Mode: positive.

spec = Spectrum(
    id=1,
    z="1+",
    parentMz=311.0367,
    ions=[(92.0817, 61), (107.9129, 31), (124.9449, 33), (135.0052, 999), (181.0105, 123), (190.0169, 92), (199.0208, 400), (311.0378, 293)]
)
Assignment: Ranked ion formulas (unconfirmed): C11H12NaO9+ (score 0.38, explains 69%). Neutral losses: C6H8O6 to 135.0052. It comes off at 4.6 min.

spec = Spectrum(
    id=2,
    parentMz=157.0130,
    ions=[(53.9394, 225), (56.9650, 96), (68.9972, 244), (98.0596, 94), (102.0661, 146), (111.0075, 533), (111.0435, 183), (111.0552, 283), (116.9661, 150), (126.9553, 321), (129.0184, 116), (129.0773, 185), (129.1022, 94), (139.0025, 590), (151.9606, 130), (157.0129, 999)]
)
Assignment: Neutral losses: H2O to 139.0025, CO to 129.0184, CH2O2 to 111.0075. Fragments with one fitting formula: 129.0184 C5H5O4+, 111.0075 C5H3O3+. It comes off at 4.5 min.

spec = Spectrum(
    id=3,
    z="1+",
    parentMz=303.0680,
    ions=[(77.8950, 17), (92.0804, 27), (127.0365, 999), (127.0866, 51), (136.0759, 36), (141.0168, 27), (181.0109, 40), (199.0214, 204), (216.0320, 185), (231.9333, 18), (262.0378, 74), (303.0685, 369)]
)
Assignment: Neutral losses: C6H8O6 to 127.0365. It comes off at 4.7 min.

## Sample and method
Organism: Homo sapiens
Method: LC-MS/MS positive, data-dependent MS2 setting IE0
Material: urine
Treatment: smokers
Dataset: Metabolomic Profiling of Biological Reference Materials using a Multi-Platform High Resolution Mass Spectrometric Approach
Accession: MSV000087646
